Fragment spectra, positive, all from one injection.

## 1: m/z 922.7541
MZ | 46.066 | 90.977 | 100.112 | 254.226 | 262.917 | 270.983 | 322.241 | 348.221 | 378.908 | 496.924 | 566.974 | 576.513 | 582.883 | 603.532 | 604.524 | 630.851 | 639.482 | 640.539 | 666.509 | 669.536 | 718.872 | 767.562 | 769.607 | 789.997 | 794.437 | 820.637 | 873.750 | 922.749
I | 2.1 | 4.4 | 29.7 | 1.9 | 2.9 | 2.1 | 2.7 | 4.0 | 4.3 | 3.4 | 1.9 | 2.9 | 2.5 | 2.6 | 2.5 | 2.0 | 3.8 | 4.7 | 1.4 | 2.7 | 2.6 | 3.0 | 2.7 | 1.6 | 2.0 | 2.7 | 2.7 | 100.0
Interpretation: Low-mass fragments fit 100.112 C6H14N+, 46.066 C2H8N+. No formula scored well. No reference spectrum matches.

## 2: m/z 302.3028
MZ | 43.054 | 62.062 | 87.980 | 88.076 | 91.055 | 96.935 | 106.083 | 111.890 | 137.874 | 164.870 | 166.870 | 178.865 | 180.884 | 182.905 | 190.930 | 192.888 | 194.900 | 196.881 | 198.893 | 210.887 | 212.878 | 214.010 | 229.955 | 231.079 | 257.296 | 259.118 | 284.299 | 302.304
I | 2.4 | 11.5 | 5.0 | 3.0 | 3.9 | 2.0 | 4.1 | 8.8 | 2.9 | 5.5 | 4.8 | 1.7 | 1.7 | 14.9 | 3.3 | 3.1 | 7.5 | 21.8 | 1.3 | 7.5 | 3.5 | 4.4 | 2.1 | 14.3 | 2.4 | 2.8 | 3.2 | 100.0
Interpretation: Low-mass fragments fit 91.055 C7H7+, 88.076 C4H10NO+, 43.054 C3H7+. Often a marker: 91.055 (benzyl or tropylium); isomers are possible. No formula scored well. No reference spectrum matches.

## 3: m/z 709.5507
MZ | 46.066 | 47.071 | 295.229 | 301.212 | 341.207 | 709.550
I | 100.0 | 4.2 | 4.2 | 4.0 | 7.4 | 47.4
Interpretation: Low-mass fragments fit 46.066 C2H8N+. Ranked ion formulas (unconfirmed): C37H78N2O8P+ 0.13. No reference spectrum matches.

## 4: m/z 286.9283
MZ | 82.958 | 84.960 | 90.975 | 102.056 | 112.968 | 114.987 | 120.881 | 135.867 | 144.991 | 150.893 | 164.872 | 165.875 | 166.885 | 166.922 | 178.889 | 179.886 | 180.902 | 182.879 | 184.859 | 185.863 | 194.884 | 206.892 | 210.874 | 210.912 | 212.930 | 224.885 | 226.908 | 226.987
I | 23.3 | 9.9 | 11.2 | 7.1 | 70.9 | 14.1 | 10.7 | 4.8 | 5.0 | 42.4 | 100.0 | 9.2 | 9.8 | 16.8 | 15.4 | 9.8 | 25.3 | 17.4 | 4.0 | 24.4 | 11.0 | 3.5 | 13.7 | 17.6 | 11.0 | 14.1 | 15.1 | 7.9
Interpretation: Reads as inorganic or metal-containing ion. A better scan would help confirm this.

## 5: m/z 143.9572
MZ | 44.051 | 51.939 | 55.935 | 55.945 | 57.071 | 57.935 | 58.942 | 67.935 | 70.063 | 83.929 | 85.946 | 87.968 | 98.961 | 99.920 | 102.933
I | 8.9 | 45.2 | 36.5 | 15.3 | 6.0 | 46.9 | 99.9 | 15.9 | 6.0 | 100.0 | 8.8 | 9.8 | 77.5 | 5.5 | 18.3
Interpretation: Reads as inorganic or metal-containing ion.

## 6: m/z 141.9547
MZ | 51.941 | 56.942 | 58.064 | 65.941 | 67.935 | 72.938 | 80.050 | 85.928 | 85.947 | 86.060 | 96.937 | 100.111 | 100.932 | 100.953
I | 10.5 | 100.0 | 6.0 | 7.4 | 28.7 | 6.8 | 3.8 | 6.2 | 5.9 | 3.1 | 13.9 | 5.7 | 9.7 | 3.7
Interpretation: Reads as inorganic or metal-containing ion.

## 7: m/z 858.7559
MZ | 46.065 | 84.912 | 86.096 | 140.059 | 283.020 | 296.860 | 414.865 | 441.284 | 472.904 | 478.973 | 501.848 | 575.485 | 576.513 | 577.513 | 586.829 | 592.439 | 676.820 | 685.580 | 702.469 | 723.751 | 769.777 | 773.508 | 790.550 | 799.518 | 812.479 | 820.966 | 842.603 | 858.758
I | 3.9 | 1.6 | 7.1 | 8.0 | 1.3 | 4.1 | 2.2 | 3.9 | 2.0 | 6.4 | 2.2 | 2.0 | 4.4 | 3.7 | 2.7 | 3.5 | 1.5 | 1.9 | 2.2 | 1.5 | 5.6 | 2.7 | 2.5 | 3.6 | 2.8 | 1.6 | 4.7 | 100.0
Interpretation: Tentative composition C54H100NO6+.

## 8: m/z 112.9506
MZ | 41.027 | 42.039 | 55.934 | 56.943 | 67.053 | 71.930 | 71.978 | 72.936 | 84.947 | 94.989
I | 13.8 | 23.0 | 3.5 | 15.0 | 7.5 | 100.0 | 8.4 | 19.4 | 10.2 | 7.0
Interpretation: Reads as inorganic or metal-containing ion.

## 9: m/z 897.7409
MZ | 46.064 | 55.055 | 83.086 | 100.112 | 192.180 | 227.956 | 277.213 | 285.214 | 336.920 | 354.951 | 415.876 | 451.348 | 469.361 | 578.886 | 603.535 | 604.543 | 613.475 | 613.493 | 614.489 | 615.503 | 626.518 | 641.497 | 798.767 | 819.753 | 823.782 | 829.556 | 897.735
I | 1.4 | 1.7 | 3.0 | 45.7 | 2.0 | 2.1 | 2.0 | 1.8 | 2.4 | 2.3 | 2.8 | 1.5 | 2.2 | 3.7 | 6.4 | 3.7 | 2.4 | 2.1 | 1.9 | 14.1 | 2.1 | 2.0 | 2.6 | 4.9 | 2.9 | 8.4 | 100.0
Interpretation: Low-mass fragments fit 100.112 C6H14N+, 83.086 C6H11+. No formula scored well. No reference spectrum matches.

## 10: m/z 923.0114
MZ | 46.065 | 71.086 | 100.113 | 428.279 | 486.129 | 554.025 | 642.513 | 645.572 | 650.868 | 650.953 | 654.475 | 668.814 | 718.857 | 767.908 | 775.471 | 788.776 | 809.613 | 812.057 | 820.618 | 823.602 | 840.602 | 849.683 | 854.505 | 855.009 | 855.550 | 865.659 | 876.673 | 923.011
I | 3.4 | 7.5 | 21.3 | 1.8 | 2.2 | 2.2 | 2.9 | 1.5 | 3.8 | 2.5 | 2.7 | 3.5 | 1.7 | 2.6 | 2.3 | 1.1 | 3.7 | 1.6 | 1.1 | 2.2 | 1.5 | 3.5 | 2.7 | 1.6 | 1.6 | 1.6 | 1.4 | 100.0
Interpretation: Low-mass fragments fit 100.113 C6H14N+, 71.086 C5H11+, 46.065 C2H8N+. No formula scored well. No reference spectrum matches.

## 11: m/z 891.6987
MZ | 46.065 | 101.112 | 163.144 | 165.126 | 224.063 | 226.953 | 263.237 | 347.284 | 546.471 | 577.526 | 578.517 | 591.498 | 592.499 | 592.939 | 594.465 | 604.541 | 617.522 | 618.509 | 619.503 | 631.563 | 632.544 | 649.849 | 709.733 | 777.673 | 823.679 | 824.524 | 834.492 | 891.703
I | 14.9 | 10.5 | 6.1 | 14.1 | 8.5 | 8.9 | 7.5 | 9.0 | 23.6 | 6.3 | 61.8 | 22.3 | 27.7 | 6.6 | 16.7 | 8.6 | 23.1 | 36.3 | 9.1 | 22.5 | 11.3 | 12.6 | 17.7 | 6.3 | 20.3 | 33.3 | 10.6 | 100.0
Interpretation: Low-mass fragments fit 46.065 C2H8N+. No formula scored well. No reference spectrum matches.

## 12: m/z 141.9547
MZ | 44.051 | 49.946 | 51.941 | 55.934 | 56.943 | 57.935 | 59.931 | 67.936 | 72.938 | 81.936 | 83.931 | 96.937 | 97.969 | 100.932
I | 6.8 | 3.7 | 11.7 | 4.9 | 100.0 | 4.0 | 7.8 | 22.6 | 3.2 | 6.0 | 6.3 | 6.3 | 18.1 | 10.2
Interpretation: Reads as inorganic or metal-containing ion.

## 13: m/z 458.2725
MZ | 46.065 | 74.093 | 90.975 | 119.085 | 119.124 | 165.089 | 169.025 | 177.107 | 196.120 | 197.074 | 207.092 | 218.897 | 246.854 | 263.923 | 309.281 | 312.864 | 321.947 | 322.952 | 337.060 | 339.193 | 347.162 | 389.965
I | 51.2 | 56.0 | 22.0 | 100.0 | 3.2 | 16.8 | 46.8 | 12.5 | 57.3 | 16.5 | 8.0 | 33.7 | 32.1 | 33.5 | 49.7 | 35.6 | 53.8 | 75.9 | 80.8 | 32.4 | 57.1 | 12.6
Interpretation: Low-mass fragments fit 119.085 C9H11+, 46.065 C2H8N+. No formula scored well. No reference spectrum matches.

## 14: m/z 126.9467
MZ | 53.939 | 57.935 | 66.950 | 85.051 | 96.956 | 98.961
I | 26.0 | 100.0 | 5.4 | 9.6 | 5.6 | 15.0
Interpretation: Reads as inorganic or metal-containing ion.

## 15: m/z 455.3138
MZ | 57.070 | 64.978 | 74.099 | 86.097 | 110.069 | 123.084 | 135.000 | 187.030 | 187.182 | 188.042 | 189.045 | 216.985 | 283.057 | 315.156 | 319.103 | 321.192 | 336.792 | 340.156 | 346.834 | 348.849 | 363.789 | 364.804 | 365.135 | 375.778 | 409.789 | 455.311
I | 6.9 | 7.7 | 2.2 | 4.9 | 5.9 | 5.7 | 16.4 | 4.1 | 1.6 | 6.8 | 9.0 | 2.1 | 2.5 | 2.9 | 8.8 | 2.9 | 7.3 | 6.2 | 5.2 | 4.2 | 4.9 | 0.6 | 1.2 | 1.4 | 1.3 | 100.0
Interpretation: Low-mass fragments fit 86.097 C5H12N+, 57.070 C4H9+. Often a marker: 86.097 (leucine or isoleucine immonium); isomers are possible. No formula scored well. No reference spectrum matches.

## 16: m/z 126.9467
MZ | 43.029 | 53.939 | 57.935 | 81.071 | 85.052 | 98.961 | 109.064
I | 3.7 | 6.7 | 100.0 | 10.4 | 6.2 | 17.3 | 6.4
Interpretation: Reads as inorganic or metal-containing ion.

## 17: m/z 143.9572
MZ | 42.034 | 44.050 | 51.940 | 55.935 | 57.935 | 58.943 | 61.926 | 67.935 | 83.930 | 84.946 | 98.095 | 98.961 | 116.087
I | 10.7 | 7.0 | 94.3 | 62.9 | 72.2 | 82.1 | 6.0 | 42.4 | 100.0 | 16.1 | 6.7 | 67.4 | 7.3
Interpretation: Reads as inorganic or metal-containing ion.

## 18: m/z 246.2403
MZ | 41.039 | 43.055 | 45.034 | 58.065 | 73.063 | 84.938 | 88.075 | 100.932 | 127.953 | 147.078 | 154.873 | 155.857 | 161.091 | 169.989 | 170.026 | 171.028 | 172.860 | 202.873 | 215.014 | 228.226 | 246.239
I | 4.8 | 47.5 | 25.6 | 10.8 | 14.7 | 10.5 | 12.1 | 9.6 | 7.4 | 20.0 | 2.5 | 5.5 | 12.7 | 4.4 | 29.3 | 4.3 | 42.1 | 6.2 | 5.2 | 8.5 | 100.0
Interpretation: Low-mass fragments fit 88.075 C4H10NO+, 45.034 C2H5O+, 43.055 C3H7+, 41.039 C3H5+. No formula scored well. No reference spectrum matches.

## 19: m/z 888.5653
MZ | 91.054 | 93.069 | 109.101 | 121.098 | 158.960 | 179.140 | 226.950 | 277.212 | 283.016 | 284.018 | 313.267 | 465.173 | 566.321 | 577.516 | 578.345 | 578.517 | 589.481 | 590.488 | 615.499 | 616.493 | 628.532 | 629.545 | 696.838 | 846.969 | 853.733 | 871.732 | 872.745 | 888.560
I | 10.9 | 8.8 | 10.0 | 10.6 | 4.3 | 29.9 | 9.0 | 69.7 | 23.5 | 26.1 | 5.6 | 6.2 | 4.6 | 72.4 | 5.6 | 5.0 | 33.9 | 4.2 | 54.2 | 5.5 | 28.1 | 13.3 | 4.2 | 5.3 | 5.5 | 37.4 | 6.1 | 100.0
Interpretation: Low-mass fragments fit 109.101 C8H13+, 91.054 C7H7+. No formula scored well. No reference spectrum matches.

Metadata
Organism: Homo sapiens
MS platform: 6545 Q-TOF LC/MS
Title: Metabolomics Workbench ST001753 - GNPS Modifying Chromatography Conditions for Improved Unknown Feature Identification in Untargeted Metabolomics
